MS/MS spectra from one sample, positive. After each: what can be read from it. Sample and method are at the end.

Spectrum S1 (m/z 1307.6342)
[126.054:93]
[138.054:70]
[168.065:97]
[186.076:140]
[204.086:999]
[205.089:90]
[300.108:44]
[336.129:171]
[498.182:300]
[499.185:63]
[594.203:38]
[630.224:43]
Best ion formula, uncertain: C61H99N2O28+. Estimated probability 0.89. Eluted at 7.0 min.
Peaks:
126.054 = C6H8NO2+
138.054 = C7H8NO2+
168.065 = C8H10NO3+
186.076 = C8H12NO4+
204.086 = C8H14NO5+
300.108 = C13H18NO7+
336.129 = C13H22NO9+

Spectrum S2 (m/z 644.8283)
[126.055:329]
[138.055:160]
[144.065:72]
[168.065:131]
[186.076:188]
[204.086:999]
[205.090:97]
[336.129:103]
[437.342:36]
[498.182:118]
Small ions: 168.065 C8H10NO3+, 144.065 C6H10NO3+, 138.055 C7H8NO2+, 126.055 C6H8NO2+. Eluted at 7.0 min.

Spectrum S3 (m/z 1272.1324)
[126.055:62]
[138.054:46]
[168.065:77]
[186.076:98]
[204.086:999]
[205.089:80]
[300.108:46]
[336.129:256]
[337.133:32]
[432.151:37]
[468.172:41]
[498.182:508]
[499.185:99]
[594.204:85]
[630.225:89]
Small ions: 168.065 C8H10NO3+, 126.055 C6H8NO2+. Eluted at 7.0 min.

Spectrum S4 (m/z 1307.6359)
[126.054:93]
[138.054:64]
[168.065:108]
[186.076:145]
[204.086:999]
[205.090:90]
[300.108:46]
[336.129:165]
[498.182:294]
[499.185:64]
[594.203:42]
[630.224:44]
Best ion formula, uncertain: C61H99N2O28+. Estimated probability 0.89. Eluted at 7.0 min.
Peaks:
126.054 = C6H8NO2+
138.054 = C7H8NO2+
168.065 = C8H10NO3+
186.076 = C8H12NO4+
204.086 = C8H14NO5+
300.108 = C13H18NO7+
336.129 = C13H22NO9+

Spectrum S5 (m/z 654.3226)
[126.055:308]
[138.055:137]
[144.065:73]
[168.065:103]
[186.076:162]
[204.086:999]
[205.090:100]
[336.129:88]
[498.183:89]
Small ions: 144.065 C6H10NO3+, 138.055 C7H8NO2+, 126.055 C6H8NO2+. Eluted at 7.0 min.

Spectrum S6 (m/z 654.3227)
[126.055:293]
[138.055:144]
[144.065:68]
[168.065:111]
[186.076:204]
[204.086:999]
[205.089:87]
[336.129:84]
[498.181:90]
Small ions: 168.065 C8H10NO3+, 144.065 C6H10NO3+. Eluted at 7.0 min.

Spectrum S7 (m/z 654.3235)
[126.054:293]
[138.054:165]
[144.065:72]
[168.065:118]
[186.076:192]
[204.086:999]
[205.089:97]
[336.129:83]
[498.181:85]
Small ions: 168.065 C8H10NO3+, 144.065 C6H10NO3+. Eluted at 7.1 min.

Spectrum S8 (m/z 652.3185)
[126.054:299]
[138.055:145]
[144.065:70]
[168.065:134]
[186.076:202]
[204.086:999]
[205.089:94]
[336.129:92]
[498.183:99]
Small ions: 144.065 C6H10NO3+, 138.055 C7H8NO2+. Eluted at 7.1 min.

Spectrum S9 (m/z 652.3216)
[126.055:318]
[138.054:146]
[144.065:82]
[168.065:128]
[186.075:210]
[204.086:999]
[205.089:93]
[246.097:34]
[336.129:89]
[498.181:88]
Small ions: 168.065 C8H10NO3+, 144.065 C6H10NO3+. Eluted at 7.1 min.

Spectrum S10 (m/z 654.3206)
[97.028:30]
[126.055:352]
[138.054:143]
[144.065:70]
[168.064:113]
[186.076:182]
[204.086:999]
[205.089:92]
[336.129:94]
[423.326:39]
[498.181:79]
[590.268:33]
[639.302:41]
Small ions: 144.065 C6H10NO3+, 126.055 C6H8NO2+. Eluted at 7.2 min.

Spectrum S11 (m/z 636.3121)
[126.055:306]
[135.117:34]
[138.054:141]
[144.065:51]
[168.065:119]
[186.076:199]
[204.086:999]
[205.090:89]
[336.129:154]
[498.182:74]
Best ion formula, uncertain: C31H46N3O11+. Estimated probability 0.51. Eluted at 7.2 min.
Peaks:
126.055 = C6H8NO2+
138.054 = C7H8NO2+
144.065 = C6H10NO3+
168.065 = C8H10NO3+
186.076 = C8H12NO4+
204.086 = C8H14NO5+
336.129 = C13H22NO9+

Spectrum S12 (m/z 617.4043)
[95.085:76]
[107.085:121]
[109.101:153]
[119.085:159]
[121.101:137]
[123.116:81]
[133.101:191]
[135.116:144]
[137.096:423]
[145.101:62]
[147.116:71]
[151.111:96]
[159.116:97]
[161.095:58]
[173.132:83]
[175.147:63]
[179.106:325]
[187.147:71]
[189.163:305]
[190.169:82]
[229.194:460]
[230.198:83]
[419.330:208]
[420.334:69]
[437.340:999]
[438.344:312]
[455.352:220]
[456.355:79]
Best ion formula, uncertain: C36H57O8+. Estimated probability 0.81. Eluted at 7.3 min.
Peaks:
95.085 = C7H11+
107.085 = C8H11+
109.101 = C8H13+
119.085 = C9H11+
121.101 = C9H13+
123.116 = C9H15+
133.101 = C10H13+
135.116 = C10H15+
137.096 = C9H13O+
145.101 = C11H13+
147.116 = C11H15+
151.111 = C10H15O+
159.116 = C12H15+
161.095 = C11H13O+
173.132 = C13H17+
175.147 = C13H19+
179.106 = C11H15O2+
187.147 = C14H19+
189.163 = C14H21+
229.194 = C17H25+
419.330 = C30H43O+
437.340 = C30H45O2+
455.352 = C30H47O3+

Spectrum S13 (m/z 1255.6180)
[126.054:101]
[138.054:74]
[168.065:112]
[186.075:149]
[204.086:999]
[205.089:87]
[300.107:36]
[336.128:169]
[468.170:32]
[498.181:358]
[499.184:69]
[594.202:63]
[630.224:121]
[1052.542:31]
[M+H-H2O]+ of C61H96N2O26; a weak lead is Sarasinoside M2, CC(=O)NC1C(OC2COC(OC3CCC4(C)C5=CCC6(C)C(=C(CCC4C3(C)C)O5)CCC6C(C)CC(=O)C=C(C)C)C(OC3OC(COC4OCC(O)C(O)C4OC4OC(CO)C(O)C(O)C4O)C(O)C(O)C3NC(C)=O)C2O)OC(CO)C(O)C1O or something close to it. Estimated probability 0.63. Eluted at 7.3 min.
Peaks:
126.054 = C6H8NO2+
138.054 = C7H8NO2+
168.065 = C8H10NO3+
186.075 = C8H12NO4+
204.086 = C8H14NO5+
336.128 = C13H22NO9+

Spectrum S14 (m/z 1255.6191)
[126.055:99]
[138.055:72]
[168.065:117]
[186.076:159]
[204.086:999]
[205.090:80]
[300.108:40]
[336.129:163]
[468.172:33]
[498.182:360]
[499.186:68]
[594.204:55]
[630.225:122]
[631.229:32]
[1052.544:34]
[M+H-H2O]+ of C61H96N2O26; a weak lead is Sarasinoside M2, CC(=O)NC1C(OC2COC(OC3CCC4(C)C5=CCC6(C)C(=C(CCC4C3(C)C)O5)CCC6C(C)CC(=O)C=C(C)C)C(OC3OC(COC4OCC(O)C(O)C4OC4OC(CO)C(O)C(O)C4O)C(O)C(O)C3NC(C)=O)C2O)OC(CO)C(O)C1O or something close to it. Estimated probability 0.63. Eluted at 7.3 min.
Peaks:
126.055 = C6H8NO2+
138.055 = C7H8NO2+
168.065 = C8H10NO3+
186.076 = C8H12NO4+
204.086 = C8H14NO5+
336.129 = C13H22NO9+

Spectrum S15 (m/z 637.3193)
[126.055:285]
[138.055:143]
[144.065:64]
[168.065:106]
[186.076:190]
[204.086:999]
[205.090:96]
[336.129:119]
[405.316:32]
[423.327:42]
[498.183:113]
Small ions: 168.065 C8H10NO3+, 144.065 C6H10NO3+, 138.055 C7H8NO2+, 126.055 C6H8NO2+. Eluted at 7.3 min.

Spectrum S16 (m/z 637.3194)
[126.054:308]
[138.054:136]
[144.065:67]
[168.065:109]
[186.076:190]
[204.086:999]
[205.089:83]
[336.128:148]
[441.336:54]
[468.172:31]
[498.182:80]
Small ions: 168.065 C8H10NO3+, 144.065 C6H10NO3+. Eluted at 7.4 min.

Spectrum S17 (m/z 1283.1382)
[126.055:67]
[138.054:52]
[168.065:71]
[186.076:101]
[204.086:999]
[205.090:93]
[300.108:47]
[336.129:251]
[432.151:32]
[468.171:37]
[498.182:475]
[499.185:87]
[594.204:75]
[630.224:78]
Small ions: 168.065 C8H10NO3+, 126.055 C6H8NO2+. Eluted at 7.4 min.

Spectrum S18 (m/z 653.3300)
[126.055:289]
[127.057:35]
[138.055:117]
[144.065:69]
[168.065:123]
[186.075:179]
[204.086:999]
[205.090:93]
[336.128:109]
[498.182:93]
Small ions: 144.065 C6H10NO3+, 138.055 C7H8NO2+, 126.055 C6H8NO2+. Eluted at 7.4 min.

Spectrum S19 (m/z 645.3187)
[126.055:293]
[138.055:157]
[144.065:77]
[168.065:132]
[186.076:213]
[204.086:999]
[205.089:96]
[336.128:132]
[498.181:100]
Small ions: 168.065 C8H10NO3+, 144.065 C6H10NO3+, 138.055 C7H8NO2+. Eluted at 7.5 min.

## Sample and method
Organism: Melophlus (sponge)
Study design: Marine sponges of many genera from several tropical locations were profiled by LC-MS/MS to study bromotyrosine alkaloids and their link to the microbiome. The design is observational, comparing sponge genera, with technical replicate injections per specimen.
This injection: setting: Guam; material: frozen sponge tissue; extract: dichloromethane-methanol (1:1); method: C18 reversed phase, positive ESI, Bruker ImpactII Qq-TOF
Title: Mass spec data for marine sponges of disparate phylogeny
